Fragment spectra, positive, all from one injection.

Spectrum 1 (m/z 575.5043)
57.0747/2 | 67.0580/3 | 81.0730/5 | 83.0881/3 | 95.0878/6 | 109.1031/4 | 121.1023/3 (C9H13+) | 123.1178/5 (C9H15+) | 135.1177/3 (C10H15+) | 137.1334/3 (C10H17+) | 149.1331/2 (C11H17+) | 239.2380/7 (C16H31O+) | 245.2275/4 (C18H29+) | 263.2384/11 (C18H31O+) | 313.2751/10 (C19H37O3+) | 319.2641/4 (C21H35O2+) | 573.6849/7 | 575.5042/100 (C37H67O4+ (precursor))
Assignment: Ion C37H67O4+, likely [M+H-H2O]+ of C37H68O5; structure open. (p = 0.89). Eluted at 7.5 min.

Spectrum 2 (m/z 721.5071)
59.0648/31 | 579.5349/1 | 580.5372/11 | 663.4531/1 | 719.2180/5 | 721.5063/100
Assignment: Tentative composition C44H70N2O4P+. Another ion of the same compound would help confirm this. Eluted at 7.5 min.

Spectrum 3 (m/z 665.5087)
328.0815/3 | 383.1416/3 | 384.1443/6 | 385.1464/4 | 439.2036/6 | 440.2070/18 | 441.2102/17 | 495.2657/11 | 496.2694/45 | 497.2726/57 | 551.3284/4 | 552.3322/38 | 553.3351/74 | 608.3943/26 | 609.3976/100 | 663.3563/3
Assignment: Tentative composition C41H70NaO5+. Another ion of the same compound would help confirm this. Much of the strong signal is not assigned to this ion. Eluted at 7.5 min.

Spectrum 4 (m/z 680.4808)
383.1414/4 | 439.2042/11 (C26H32O4P+) | 495.2664/29 (C30H40O4P+) | 551.3288/42 (C34H48O4P+) | 607.3909/66 (C38H56O4P+ (loss of C4H11N)) | 661.3500/3 | 663.4531/100 (C42H64O4P+ (loss of NH3)) | 680.4788/13 (C42H67NO4P+ (precursor))
Assignment: [M+NH4]+ of C42H63O4P, probably Tris(2,4-di-tert-butylphenyl)phosphate, CC(C)(C)c1ccc(OP(=O)(Oc2ccc(C(C)(C)C)cc2C(C)(C)C)Oc2ccc(C(C)(C)C)cc2C(C)(C)C)c(C(C)(C)C)c1. (p = 0.73). Eluted at 7.5 min.
Candidates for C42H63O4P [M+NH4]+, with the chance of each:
- Tris(2,4-di-tert-butylphenyl)phosphate, CC(C)(C)c1ccc(OP(=O)(Oc2ccc(C(C)(C)C)cc2C(C)(C)C)Oc2ccc(C(C)(C)C)cc2C(C)(C)C)c(C(C)(C)C)c1 (0.73)
- tris(3,5-ditert-butylphenyl) phosphate, CC(C)(C)c1cc(OP(=O)(Oc2cc(C(C)(C)C)cc(C(C)(C)C)c2)Oc2cc(C(C)(C)C)cc(C(C)(C)C)c2)cc(C(C)(C)C)c1 (0.04)
- none of these (0.23)

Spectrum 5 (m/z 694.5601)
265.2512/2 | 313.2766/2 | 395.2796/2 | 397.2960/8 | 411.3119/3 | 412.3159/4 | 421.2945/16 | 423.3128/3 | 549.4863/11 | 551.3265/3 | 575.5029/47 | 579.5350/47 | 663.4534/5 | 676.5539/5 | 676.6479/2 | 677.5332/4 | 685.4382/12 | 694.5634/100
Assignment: Mass differences fit H2O to 676.5539. Ranked ion formulas (unconfirmed): C41H76NO7+ (score 0.88, explains 74%). Assuming C41H76NO7+: fragments: 677.5332 C41H73O7+, 676.5539 C41H74NO6+, 579.5350 C37H71O4+, 575.5029 C37H67O4+, 549.4863 C35H65O4+, 423.3128 C25H43O5+, 421.2945 C25H41O5+, 411.3119 C24H43O5+, 397.2960 C23H41O5+. Eluted at 7.5 min.

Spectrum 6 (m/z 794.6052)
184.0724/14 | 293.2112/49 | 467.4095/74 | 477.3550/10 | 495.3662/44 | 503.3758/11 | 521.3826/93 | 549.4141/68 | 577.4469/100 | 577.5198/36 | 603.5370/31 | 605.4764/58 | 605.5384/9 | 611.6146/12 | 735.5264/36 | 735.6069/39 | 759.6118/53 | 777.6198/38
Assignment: Tentative composition C46H85NO7P+. Eluted at 7.5 min.

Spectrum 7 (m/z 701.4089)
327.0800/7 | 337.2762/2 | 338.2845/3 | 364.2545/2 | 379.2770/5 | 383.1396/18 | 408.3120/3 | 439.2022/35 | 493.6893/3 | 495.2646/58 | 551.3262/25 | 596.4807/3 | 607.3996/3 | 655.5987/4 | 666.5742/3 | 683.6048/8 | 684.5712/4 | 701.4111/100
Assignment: [M+K]+ of C42H63O4P; best candidate, uncertain: Tris(2,4-di-tert-butylphenyl)phosphate, CC(C)(C)c1ccc(OP(=O)(Oc2ccc(C(C)(C)C)cc2C(C)(C)C)Oc2ccc(C(C)(C)C)cc2C(C)(C)C)c(C(C)(C)C)c1. Another ion of the same compound would help confirm this. (p = 0.70). Eluted at 7.6 min.

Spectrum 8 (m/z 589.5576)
69.0728/1 | 83.0875/1 | 93.0704/1 | 95.0869/1 | 107.0867/1 | 121.1032/2 | 123.1195/1 | 135.1176/2 (C10H15+) | 137.1348/1 | 149.1340/2 | 247.2428/1 (C18H31+) | 265.2563/1 | 289.2884/2 (C21H37+) | 307.3004/17 (C21H39O+) | 429.3756/1 | 571.5435/3 (C39H71O2+ (loss of H2O)) | 587.6924/1 | 589.5541/100 (C39H73O3+ (precursor))
Assignment: Tentative composition C39H73O3+. (p = 0.67). Eluted at 7.6 min.

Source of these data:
Organism or sample type: Homo sapiens
Sample metadata: material: white subcutaneous adipose tissue; method: QTOF positive mode
Data set: Metabolomics Workbench ST000662 - GNPS - Lipidomics of hormone-sensitive lipase variants
